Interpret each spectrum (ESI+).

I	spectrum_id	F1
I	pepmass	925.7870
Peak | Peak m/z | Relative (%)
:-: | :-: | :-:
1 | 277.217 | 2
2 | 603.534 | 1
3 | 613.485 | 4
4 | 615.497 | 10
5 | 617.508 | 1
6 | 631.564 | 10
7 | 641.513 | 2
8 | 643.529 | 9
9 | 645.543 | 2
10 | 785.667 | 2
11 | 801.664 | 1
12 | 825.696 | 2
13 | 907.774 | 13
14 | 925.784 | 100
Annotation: Tentative composition C57H106NaO7+. Elutes at 574 s.
Peak formulas, by exact mass: m/z 277.217 C18H29O2+; m/z 613.485 C37H66NaO5+; m/z 641.513 C39H70NaO5+; m/z 645.543 C39H74NaO5+; m/z 825.696 C51H94NaO6+ loss of C6H12O; m/z 907.774 C57H104NaO6+ loss of H2O; m/z 925.784 C57H106NaO7+ (precursor)

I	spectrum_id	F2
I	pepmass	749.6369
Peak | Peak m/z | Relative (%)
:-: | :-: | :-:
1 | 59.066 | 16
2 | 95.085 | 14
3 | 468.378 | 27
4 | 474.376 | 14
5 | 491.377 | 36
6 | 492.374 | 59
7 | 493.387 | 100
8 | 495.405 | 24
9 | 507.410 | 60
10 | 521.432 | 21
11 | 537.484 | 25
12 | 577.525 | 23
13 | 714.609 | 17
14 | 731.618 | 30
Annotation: Small ions: 95.085 C7H11+. Elutes at 538 s.

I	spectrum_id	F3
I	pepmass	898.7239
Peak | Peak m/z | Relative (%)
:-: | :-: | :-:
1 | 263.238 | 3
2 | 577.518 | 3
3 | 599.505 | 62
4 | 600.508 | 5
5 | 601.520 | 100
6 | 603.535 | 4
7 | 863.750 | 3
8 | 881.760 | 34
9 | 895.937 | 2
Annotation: Tentatively the lipid PC 44:2 (C52H100NO8P, [M+H]+). This spectrum alone may not be enough to confirm it. Elutes at 726 s.
Peak formulas, by exact mass: m/z 601.520 C39H69O4+

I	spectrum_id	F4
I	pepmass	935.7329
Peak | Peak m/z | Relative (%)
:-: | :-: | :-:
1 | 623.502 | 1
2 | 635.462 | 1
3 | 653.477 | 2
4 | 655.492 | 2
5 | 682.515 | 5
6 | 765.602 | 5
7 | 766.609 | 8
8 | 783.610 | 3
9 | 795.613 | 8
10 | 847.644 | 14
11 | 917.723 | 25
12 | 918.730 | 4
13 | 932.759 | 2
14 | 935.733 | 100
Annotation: Tentative composition C57H100NaO8+. Elutes at 543 s.
Peak formulas, by exact mass: m/z 635.462 C39H64NaO5+; m/z 847.644 C52H88NaO7+ loss of C5H12O; m/z 917.723 C57H98NaO7+ loss of H2O; m/z 918.730 C57H99NaO7+•; m/z 935.733 C57H100NaO8+ (precursor)

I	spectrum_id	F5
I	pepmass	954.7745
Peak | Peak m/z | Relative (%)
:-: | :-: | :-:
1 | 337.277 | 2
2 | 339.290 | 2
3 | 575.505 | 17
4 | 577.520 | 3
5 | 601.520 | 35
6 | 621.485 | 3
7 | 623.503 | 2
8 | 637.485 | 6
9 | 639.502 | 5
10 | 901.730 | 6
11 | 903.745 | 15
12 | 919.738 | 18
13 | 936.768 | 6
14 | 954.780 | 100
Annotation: Tentative composition C57H105NNaO8+. This ion alone may not settle the call. Elutes at 548 s.
Peak formulas, by exact mass: m/z 339.290 C21H39O3+; m/z 621.485 C39H66NaO4+; m/z 623.503 C39H68NaO4+; m/z 637.485 C39H66NaO5+; m/z 639.502 C39H68NaO5+; m/z 936.768 C57H103NNaO7+ loss of H2O; m/z 954.780 C57H105NNaO8+ (precursor)

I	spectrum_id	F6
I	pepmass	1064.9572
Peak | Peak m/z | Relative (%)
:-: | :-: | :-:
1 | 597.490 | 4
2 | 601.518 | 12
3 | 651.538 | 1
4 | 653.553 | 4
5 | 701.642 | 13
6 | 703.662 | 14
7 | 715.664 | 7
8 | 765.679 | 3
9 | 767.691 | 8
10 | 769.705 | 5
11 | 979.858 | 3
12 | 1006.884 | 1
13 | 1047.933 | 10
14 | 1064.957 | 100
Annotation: Likely formula C69H122O6 ([M+NH4]+, ion C69H126NO6+). Elutes at 690 s.
Peak formulas, by exact mass: m/z 597.490 C39H65O4+; m/z 601.518 C39H69O4+; m/z 651.538 C43H71O4+; m/z 653.553 C43H73O4+; m/z 701.642 C46H85O4+; m/z 703.662 C46H87O4+; m/z 715.664 C47H87O4+; m/z 765.679 C51H89O4+; m/z 767.691 C51H91O4+; m/z 769.705 C51H93O4+; m/z 979.858 C63H113NO6+•; m/z 1006.884 C65H116NO6+ loss of C4H10; m/z 1047.933 C69H123O6+ loss of NH3; m/z 1064.957 C69H126NO6+ (precursor)

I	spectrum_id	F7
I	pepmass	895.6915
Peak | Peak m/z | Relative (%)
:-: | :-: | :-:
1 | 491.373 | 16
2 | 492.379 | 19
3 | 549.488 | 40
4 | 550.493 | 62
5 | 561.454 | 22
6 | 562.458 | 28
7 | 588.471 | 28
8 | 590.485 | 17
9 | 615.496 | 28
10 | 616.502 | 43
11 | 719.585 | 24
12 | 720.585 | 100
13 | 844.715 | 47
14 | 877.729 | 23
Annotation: Tentative composition C51H96N2O8P+. Elutes at 499 s.
Peak formulas, by exact mass: m/z 720.585 C44H81O5P+•

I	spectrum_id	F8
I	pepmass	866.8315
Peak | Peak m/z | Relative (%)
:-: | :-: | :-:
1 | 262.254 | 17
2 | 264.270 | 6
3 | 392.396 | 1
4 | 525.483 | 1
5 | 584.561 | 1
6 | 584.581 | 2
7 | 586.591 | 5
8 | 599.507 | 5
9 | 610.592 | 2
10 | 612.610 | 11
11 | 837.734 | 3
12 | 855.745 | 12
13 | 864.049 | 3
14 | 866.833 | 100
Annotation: Tentatively the lipid Cer 58:5;O2 (C58H107NO3, [M+H]+). Elutes at 612 s.
Peak formulas, by exact mass: m/z 262.254 C18H32N+; m/z 264.270 C18H34N+; m/z 584.581 C40H74NO+; m/z 586.591 C40H76NO+; m/z 610.592 C42H76NO+; m/z 612.610 C42H78NO+; m/z 866.833 C58H108NO3+ (precursor)

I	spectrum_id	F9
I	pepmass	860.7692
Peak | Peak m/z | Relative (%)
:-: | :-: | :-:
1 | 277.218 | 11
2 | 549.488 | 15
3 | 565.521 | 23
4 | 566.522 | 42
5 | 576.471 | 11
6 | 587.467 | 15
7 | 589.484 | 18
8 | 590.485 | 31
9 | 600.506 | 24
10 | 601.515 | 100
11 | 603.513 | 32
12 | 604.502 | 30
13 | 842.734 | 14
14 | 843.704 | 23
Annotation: Ion formula C54H102NO6+; adduct and structure open. A better scan would help confirm this. Elutes at 560 s.

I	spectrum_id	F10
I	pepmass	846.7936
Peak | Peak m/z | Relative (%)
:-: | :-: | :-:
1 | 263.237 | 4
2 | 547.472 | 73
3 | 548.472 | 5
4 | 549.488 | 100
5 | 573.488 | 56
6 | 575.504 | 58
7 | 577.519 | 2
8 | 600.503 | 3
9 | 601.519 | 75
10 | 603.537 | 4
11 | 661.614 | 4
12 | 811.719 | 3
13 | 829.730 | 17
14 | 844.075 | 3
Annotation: Tentative composition C54H104NO5+. Elutes at 723 s.
Peak formulas, by exact mass: m/z 547.472 C35H63O4+; m/z 548.472 C34H62NO4+; m/z 549.488 C35H65O4+; m/z 575.504 C37H67O4+; m/z 603.537 C39H71O4+; m/z 661.614 C43H81O4+ loss of C11H23NO

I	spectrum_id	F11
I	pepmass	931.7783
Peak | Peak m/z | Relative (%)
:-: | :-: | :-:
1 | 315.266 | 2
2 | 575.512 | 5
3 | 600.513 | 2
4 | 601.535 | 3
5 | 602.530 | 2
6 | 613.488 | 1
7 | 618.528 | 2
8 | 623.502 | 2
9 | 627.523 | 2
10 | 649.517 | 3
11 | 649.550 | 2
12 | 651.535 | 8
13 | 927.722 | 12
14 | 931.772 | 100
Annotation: Tentative composition C61H103O6+. Elutes at 614 s.

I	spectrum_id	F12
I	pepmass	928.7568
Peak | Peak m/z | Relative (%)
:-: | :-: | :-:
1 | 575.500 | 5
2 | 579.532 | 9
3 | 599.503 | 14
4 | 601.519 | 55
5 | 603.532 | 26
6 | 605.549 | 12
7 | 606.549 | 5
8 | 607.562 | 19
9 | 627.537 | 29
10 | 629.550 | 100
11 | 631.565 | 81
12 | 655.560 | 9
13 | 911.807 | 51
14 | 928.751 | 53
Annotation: Tentative composition C57H102NO8+. This ion alone may not settle the call. Elutes at 654 s.
Peak formulas, by exact mass: m/z 599.503 C39H67O4+; m/z 601.519 C39H69O4+; m/z 605.549 C39H73O4+; m/z 606.549 C38H72NO4+; m/z 627.537 C41H71O4+; m/z 629.550 C41H73O4+; m/z 631.565 C41H75O4+

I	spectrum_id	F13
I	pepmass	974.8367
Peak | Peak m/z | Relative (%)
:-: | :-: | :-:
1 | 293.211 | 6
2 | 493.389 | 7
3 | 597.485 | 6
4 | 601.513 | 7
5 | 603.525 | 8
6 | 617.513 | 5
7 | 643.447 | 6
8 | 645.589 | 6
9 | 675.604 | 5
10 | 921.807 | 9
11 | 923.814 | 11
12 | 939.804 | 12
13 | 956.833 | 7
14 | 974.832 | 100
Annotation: Losses from the precursor: H2O to 956.833, H2O + NH3 to 939.804. Elutes at 586 s.

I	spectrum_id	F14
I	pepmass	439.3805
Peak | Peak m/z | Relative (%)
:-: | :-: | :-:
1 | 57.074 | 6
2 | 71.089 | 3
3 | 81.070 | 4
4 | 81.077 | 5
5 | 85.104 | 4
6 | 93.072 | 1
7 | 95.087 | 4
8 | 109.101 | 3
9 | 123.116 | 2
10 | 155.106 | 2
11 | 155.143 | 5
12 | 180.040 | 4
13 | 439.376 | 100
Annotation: Small ions: 109.101 C8H13+, 81.070 C6H9+. Elutes at 524 s.

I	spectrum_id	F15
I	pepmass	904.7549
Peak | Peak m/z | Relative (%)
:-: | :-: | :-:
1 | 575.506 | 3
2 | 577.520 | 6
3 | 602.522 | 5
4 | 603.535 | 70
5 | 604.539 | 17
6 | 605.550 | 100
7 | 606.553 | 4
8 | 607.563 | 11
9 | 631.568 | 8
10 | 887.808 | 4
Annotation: Tentative composition C53H103NNaO8+. This ion alone may not settle the call. Elutes at 663 s.
Peak formulas, by exact mass: m/z 607.563 C37H76NaO4+

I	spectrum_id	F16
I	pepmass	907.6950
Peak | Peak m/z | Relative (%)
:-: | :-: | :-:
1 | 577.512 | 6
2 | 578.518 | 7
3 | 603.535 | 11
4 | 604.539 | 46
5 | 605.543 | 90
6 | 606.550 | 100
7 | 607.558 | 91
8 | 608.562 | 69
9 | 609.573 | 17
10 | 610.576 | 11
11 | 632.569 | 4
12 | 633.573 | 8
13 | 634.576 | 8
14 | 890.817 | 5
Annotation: Tentative composition C55H96NaO8+. This ion alone may not settle the call. Elutes at 651 s.

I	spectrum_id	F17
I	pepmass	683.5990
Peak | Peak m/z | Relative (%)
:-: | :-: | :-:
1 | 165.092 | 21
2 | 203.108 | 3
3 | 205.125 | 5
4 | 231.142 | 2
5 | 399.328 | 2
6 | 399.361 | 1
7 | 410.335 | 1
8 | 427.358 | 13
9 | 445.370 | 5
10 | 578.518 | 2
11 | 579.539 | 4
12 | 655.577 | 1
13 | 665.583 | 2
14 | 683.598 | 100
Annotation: Tentative composition C45H79O4+. Elutes at 721 s.
Peak formulas, by exact mass: m/z 165.092 C10H13O2+; m/z 203.108 C13H15O2+; m/z 399.328 C27H43O2+; m/z 427.358 C29H47O2+; m/z 445.370 C29H49O3+; m/z 579.539 C37H71O4+ loss of C8H8; m/z 683.598 C45H79O4+ (precursor)

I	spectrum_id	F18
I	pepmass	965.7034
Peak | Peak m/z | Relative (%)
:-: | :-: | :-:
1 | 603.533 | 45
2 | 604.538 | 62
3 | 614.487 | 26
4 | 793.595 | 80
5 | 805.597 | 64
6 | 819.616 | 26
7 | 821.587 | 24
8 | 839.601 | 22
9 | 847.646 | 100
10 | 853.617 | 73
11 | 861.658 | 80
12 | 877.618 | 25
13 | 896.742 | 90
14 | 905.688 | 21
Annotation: Losses from the precursor: C2H4O2 to 905.688. Elutes at 500 s.

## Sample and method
Organism listed for the study: Homo sapiens/Rattus norvegicus
Study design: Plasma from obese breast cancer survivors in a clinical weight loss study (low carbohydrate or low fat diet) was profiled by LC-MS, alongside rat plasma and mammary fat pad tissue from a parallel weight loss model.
Method: QTOF positive mode
Title: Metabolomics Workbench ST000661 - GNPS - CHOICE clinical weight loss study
